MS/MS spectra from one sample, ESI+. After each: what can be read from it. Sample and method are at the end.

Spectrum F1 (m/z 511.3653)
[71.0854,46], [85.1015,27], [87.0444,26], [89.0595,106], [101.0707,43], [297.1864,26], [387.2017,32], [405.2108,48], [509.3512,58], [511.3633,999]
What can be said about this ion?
By mass alone: 101.0707 C4H9N2O+, 89.0595 C4H9O2+, 87.0444 C4H7O2+, 85.1015 C6H13+, 71.0854 C5H11+. No formula scored well. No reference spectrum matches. Retention 2923 s.

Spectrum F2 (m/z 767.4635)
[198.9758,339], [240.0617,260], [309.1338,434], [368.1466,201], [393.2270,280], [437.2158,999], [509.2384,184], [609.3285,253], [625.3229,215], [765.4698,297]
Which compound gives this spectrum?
No formula scored well. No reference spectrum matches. Retention 2926 s.

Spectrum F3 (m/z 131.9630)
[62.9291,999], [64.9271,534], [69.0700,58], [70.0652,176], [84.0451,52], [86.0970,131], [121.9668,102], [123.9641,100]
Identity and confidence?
Likely inorganic or metal-containing ion. Retention 2932 s.

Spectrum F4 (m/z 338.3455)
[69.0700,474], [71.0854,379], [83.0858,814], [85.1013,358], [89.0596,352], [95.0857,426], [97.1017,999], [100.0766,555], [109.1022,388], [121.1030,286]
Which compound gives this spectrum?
By mass alone: 109.1022 C8H13+, 100.0766 C5H10NO+, 97.1017 C7H13+, 95.0857 C7H11+, 89.0596 C4H9O2+, 85.1013 C6H13+, 83.0858 C6H11+, 71.0854 C5H11+, 69.0700 C5H9+. No formula scored well. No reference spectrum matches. Retention 2935 s.

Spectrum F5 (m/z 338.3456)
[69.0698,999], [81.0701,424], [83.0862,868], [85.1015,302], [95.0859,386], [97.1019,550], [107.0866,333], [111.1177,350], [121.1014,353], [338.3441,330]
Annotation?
By mass alone: 121.1014 C9H13+, 111.1177 C8H15+, 107.0866 C8H11+, 97.1019 C7H13+, 95.0859 C7H11+, 85.1015 C6H13+, 83.0862 C6H11+, 81.0701 C6H9+, 69.0698 C5H9+. No formula scored well. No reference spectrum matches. Retention 2938 s.

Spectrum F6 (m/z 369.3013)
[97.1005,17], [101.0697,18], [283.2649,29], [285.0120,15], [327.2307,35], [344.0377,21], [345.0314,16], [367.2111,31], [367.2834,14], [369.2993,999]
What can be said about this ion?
By mass alone: 97.1005 C7H13+. No formula scored well. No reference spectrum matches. Retention 2938 s.

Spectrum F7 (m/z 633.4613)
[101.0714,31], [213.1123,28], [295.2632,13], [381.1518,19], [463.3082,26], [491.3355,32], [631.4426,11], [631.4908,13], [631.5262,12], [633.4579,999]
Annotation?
By mass alone: 101.0714 C4H9N2O+. No formula scored well. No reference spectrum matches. Retention 2939 s.

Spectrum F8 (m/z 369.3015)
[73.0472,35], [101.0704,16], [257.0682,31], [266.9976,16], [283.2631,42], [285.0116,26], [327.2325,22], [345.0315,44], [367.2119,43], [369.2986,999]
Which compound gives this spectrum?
By mass alone: 101.0704 C4H9N2O+. No formula scored well. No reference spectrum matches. Retention 2940 s.

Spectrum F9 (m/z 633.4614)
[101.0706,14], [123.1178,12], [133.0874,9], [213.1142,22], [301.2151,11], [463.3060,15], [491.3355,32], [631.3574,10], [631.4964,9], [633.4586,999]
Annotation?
By mass alone: 123.1178 C9H15+, 101.0706 C4H9N2O+. No formula scored well. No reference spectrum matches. Retention 2941 s.

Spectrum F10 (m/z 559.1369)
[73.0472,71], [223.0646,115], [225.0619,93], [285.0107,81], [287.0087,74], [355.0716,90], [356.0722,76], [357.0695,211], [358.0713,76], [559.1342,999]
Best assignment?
No formula scored well. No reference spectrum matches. Retention 2944 s.

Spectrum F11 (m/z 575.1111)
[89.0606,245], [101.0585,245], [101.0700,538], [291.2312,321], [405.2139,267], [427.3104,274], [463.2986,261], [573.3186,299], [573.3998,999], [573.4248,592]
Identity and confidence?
By mass alone: 89.0606 C4H9O2+. No formula scored well. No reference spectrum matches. Retention 2947 s.

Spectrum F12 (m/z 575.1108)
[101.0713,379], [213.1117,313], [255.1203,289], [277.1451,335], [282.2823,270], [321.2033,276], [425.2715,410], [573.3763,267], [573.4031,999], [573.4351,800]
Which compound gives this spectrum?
By mass alone: 101.0713 C4H9N2O+. No formula scored well. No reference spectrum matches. Retention 2949 s.

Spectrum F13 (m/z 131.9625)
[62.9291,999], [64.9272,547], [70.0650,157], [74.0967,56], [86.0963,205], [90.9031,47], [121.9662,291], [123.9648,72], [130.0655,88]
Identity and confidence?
Likely inorganic or metal-containing ion. Retention 2951 s.

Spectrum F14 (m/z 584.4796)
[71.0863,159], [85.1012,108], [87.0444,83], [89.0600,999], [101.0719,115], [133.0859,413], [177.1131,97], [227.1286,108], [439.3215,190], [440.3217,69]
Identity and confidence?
By mass alone: 101.0719 C4H9N2O+, 89.0600 C4H9O2+, 87.0444 C4H7O2+, 85.1012 C6H13+, 71.0863 C5H11+. No formula scored well. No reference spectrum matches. Retention 2952 s.

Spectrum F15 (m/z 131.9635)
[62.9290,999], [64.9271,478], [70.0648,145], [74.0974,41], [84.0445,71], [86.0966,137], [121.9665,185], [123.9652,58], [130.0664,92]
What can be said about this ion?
Likely inorganic or metal-containing ion. Retention 2952 s.

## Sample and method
Instrument: maXis
Run type: blank
Study: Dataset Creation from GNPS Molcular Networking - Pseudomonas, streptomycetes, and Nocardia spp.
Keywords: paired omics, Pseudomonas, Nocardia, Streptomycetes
